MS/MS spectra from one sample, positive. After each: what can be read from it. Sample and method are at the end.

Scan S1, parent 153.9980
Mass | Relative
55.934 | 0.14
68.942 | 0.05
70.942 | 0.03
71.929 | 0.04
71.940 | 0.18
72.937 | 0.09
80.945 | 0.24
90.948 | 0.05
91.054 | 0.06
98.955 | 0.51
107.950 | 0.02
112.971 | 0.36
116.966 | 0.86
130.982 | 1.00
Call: Likely inorganic or metal-containing ion. (p = 0.80). It comes off at 102 s.

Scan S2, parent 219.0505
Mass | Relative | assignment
55.018 | 0.08 | C3H3O+
55.934 | 0.07 | 
61.028 | 1.00 | C2H5O2+
71.013 | 0.08 | C3H3O2+
72.937 | 0.06 | 
73.028 | 0.28 | C3H5O2+
75.007 | 0.06 | C2H3O3+
89.024 | 0.09 | C3H5O3+
101.023 | 0.04 | C4H5O3+
117.018 | 0.06 | C4H5O4+
119.086 | 0.07 | 
121.101 | 0.05 | 
145.013 | 0.06 | C5H5O5+
203.144 | 0.12 | 
Call: Tentative composition C8H11O7+. This spectrum alone may not be enough to confirm it. (p = 0.65). It comes off at 112 s.

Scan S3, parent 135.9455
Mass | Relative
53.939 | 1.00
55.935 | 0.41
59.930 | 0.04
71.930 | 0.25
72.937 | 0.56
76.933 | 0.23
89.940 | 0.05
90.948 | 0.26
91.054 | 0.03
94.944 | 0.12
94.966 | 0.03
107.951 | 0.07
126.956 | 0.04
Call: Likely inorganic or metal-containing ion. (p = 0.80). It comes off at 96 s.

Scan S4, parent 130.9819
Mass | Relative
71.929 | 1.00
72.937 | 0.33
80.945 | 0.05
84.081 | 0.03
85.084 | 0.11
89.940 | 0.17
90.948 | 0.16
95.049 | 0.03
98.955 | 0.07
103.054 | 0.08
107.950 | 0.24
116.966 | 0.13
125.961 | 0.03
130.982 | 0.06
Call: Likely inorganic or metal-containing ion. (p = 0.80). It comes off at 118 s.

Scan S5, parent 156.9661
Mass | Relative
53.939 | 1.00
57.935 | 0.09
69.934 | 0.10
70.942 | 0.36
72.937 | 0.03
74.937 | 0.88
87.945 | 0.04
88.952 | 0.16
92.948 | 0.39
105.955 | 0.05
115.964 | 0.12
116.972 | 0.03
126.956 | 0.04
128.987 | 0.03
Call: Likely inorganic or metal-containing ion. (p = 0.80). It comes off at 111 s.

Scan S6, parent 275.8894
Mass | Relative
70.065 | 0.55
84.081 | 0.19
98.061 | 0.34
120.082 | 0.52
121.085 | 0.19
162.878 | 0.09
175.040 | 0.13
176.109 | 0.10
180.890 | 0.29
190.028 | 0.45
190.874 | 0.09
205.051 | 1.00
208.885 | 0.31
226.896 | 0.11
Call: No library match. No formula scored well. Fragments with one fitting formula: 70.065 C4H8N+. It comes off at 127 s.

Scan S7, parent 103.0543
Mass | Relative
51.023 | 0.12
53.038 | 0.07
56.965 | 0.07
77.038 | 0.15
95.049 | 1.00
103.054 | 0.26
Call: The ion is C8H7+. Much of the strong signal is not assigned to this ion. It comes off at 116 s.

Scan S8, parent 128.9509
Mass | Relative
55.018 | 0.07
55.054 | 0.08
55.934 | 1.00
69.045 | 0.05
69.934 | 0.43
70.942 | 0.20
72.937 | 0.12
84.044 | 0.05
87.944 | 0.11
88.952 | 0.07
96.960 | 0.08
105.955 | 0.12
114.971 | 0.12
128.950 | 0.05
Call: Likely inorganic or metal-containing ion. (p = 0.80). It comes off at 113 s.

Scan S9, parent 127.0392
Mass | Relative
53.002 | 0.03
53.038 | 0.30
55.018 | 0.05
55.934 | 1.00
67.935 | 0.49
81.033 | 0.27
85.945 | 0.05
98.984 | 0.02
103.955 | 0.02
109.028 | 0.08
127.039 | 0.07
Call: The ion is C6H7O3+. Much of the strong signal is not assigned to this ion. It comes off at 101 s.

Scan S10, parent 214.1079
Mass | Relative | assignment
55.934 | 0.15 | 
61.028 | 0.02 | 
72.937 | 0.07 | 
73.945 | 0.04 | 
80.049 | 0.12 | C5H6N+
90.948 | 0.07 | 
95.049 | 0.02 | 
96.961 | 0.04 | 
97.028 | 0.06 | C5H5O2+
108.044 | 0.25 | C6H6NO+
113.964 | 0.02 | 
126.055 | 1.00 | C6H8NO2+
128.951 | 0.07 | 
Call: C10H16NO4+; most likely C10H15NO4 as [M+H]+. No structure assigned. (p = 0.86). It comes off at 121 s.

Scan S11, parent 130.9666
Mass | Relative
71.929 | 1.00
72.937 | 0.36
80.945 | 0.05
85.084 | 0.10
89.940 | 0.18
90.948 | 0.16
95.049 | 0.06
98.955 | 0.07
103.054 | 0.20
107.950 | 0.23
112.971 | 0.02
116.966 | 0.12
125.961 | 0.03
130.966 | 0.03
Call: Likely inorganic or metal-containing ion. (p = 0.80). It comes off at 117 s.

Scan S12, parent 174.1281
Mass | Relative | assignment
55.934 | 1.00 | 
56.935 | 0.34 | 
57.070 | 0.11 | C4H9+
72.937 | 0.37 | 
82.065 | 0.47 | C5H8N+
90.948 | 0.23 | 
117.057 | 0.13 | C8H7N+•
118.065 | 0.38 | C8H8N+
132.081 | 0.52 | C9H10N+
144.081 | 0.16 | C10H10N+
145.088 | 0.15 | C10H11N+•
158.097 | 0.11 | C11H12N+
159.105 | 0.11 | 
174.128 | 0.14 | C12H16N+ precursor
Call: C12H16N+; most likely C12H15N as [M+H]+. No structure assigned. (p = 0.78). It comes off at 115 s.
Chance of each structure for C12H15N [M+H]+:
- 44% 2,2,4-Trimethyl-1,2-dihydroquinoline, CC1=CC(C)(C)Nc2ccccc21
- 6% 2,2,3-trimethyl-1H-quinoline, CC1=Cc2ccccc2NC1(C)C
- 50% other

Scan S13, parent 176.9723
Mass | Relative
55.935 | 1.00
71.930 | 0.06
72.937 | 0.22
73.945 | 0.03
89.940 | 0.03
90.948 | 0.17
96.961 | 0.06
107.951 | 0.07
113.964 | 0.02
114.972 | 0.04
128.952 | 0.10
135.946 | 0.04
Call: Likely inorganic or metal-containing ion. (p = 0.80). It comes off at 104 s.

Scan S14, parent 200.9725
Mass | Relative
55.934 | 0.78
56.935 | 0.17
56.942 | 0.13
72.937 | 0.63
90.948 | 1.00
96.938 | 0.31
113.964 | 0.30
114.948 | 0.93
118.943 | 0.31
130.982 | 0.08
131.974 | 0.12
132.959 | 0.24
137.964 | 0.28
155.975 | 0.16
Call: Likely inorganic or metal-containing ion. (p = 0.80). It comes off at 101 s.

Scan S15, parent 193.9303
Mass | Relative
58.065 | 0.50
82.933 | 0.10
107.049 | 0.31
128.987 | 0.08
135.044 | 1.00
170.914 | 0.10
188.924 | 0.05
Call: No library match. No formula scored well. It comes off at 98 s.

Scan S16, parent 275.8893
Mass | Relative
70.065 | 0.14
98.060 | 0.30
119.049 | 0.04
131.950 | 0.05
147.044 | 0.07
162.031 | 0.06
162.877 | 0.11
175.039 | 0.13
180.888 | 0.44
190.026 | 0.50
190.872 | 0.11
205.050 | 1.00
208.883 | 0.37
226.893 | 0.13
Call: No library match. No formula scored well. Fragments with one fitting formula: 70.065 C4H8N+. It comes off at 95 s.

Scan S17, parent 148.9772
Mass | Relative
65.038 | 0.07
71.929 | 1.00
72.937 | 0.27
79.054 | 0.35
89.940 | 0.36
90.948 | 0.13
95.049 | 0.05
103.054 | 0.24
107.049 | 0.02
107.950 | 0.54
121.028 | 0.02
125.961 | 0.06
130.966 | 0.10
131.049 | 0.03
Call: Likely inorganic or metal-containing ion. (p = 0.80). It comes off at 108 s.

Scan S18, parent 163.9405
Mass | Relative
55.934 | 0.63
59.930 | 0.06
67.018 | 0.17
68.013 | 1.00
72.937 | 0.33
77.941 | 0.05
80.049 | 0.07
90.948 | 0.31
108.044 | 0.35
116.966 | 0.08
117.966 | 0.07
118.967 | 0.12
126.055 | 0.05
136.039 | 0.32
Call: Likely iron adduct ion: FeC2H4O5+. (p = 0.79). It comes off at 105 s.

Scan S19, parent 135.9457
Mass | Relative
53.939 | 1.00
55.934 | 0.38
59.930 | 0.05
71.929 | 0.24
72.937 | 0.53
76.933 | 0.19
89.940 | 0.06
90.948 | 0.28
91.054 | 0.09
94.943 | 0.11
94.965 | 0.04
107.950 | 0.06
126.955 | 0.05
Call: Likely inorganic or metal-containing ion. (p = 0.80). It comes off at 121 s.

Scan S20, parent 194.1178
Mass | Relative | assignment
58.065 | 0.46 | C3H8N+
82.933 | 0.12 | 
107.049 | 0.30 | C7H7O+
118.955 | 0.10 | 
122.147 | 0.05 | 
135.044 | 1.00 | C8H7O2+
170.914 | 0.08 | 
Call: Tentatively (4-carboxyphenyl)methyl-trimethylazanium, C[N+](C)(C)Cc1ccc(C(=O)O)cc1 or a related isomer (C11H16NO2, [M]+). (p = 0.52). It comes off at 110 s.
Chance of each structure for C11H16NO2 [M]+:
- 34% (4-carboxyphenyl)methyl-trimethylazanium, C[N+](C)(C)Cc1ccc(C(=O)O)cc1
- 6% (3-carboxyphenyl)methyl-trimethylazanium, C[N+](C)(C)Cc1cccc(C(=O)O)c1
- 60% other

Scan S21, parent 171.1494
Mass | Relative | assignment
53.939 | 0.39 | 
55.054 | 0.51 | C4H7+
65.038 | 0.63 | C5H5+
68.997 | 0.21 | 
70.942 | 0.17 | 
72.044 | 0.98 | C3H6NO+
83.049 | 0.16 | C5H7O+
83.085 | 0.16 | C6H11+
88.952 | 0.10 | 
89.071 | 0.15 | C3H9N2O+
97.008 | 0.07 | 
100.112 | 0.13 | C6H14N+
111.044 | 1.00 | 
139.039 | 0.12 | 
Call: C9H19N2O+; most likely C9H18N2O as [M+H]+. No structure assigned. (p = 0.74). It comes off at 128 s.

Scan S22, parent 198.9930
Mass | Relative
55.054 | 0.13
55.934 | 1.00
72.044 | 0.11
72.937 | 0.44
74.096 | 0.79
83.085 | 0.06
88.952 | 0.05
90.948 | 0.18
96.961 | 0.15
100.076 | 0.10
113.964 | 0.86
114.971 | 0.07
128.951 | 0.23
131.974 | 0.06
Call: Likely iron adduct ion: FeC6H9NO3+. (p = 0.84). It comes off at 121 s.

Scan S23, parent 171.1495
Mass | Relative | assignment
53.939 | 0.42 | 
55.054 | 0.47 | C4H7+
65.038 | 0.23 | C5H5+
68.997 | 0.07 | 
70.942 | 0.17 | 
72.044 | 1.00 | C3H6NO+
82.933 | 0.07 | 
83.049 | 0.07 | C5H7O+
83.085 | 0.15 | C6H11+
88.952 | 0.12 | 
89.071 | 0.20 | C3H9N2O+
97.007 | 0.09 | 
100.112 | 0.15 | C6H14N+
111.044 | 0.36 | 
Call: C9H19N2O+; most likely C9H18N2O as [M+H]+. No structure assigned. (p = 0.86). It comes off at 104 s.
Chance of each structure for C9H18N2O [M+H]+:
- 42% 3-Cyclohexyl-1,1-dimethylurea, CN(C)C(=O)NC1CCCCC1
- 58% other

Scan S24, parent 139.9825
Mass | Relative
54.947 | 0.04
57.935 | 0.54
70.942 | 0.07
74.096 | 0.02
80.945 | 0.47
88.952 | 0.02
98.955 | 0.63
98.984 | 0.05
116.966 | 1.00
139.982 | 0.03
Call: Likely inorganic or metal-containing ion. (p = 0.80). It comes off at 129 s.

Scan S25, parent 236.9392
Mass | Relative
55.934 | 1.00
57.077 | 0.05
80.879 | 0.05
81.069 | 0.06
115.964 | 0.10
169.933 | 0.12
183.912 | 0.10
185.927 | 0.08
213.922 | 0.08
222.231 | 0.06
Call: Likely inorganic or metal-containing ion. (p = 0.80). It comes off at 106 s.

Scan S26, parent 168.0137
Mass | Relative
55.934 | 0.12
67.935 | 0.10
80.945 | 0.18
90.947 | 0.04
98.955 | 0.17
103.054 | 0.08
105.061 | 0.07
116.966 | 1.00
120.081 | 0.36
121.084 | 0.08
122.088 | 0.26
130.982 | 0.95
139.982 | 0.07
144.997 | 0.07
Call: Likely inorganic or metal-containing ion. (p = 0.80). It comes off at 117 s.

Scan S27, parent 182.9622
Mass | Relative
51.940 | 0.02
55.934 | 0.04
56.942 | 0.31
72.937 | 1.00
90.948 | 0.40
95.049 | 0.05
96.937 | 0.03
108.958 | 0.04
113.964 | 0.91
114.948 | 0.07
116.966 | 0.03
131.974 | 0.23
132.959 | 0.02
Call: Likely inorganic or metal-containing ion. (p = 0.80). It comes off at 115 s.

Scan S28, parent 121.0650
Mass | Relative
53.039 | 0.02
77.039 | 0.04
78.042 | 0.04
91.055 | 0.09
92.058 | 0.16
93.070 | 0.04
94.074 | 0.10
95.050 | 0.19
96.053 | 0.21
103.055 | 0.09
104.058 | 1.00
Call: The ion is C8H9O+. Much of the strong signal is not assigned to this ion. It comes off at 117 s.

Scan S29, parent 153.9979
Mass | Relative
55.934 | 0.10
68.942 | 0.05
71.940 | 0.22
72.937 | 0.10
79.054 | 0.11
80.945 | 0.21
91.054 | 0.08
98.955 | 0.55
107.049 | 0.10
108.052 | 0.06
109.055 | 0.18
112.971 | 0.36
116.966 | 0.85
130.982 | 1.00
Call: Likely inorganic or metal-containing ion. (p = 0.80). It comes off at 126 s.

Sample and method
Source: Piper
Mass spectrometer: Orbitrap ID-X
Preparation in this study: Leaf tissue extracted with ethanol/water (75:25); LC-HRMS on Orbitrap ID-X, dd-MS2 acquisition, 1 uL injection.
Run details: material: leaf; extract: ethanol/water 75:25; method: LC-HRMS Orbitrap ID-X, dd-MS2, 1 uL injection
Title: Piper Plants LC-HRMS Screening
Accession: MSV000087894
